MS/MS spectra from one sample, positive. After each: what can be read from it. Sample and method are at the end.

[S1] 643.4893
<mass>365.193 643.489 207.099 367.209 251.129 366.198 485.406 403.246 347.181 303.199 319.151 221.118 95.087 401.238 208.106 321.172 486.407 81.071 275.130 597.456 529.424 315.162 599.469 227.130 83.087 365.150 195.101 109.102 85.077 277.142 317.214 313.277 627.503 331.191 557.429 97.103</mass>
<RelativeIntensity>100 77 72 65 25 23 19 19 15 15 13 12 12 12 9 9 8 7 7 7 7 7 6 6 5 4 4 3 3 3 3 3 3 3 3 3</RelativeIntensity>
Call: Ranked ion formulas (unconfirmed): C35H67N2O8+ (score 0.25, explains 80%). Elutes at 6.7 min.

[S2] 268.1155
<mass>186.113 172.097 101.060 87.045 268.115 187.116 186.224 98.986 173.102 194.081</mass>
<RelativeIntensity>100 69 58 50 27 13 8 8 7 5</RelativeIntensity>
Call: Ion C11H19NNaO5+, likely [M+Na]+ of C11H19NO5; structure open. Another ion of the same compound would help confirm this. (p = 0.85). Elutes at 6.7 min.
Fragment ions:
- 87.045 C4H7O2+
- 101.060 C5H9O2+
- 172.097 C8H14NO3+
- 186.113 C9H16NO3+
- 194.081 C10H12NO3+
- 268.115 precursor

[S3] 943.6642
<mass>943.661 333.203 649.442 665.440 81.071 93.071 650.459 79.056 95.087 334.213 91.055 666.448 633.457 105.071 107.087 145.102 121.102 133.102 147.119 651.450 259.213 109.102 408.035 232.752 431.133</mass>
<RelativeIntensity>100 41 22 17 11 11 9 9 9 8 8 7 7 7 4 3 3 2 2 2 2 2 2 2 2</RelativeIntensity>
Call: By mass alone: 145.102 C11H13+, 133.102 C10H13+, 107.087 C8H11+, 105.071 C8H9+. Elutes at 6.7 min.

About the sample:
Source: Zea mays
Instrument: Q-Exactive
Health: healthy
Method: Q-Exactive LC-MS/MS
Project: 3D-Maize I
Repository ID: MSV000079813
